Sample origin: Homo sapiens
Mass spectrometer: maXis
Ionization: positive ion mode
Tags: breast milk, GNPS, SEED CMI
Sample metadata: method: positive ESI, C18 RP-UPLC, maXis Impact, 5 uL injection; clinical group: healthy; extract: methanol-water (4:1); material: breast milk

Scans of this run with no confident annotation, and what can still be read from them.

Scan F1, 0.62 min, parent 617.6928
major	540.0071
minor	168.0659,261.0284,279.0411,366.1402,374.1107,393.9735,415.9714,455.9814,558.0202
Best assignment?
Low-mass fragments fit 168.0659 C8H10NO3+.

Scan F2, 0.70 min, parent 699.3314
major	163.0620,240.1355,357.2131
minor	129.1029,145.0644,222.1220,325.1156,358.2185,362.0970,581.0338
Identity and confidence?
Low-mass fragments fit 129.1029 C6H13N2O+.

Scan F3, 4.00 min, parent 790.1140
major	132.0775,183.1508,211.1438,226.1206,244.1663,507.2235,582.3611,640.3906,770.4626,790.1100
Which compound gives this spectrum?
No confident match or formula.
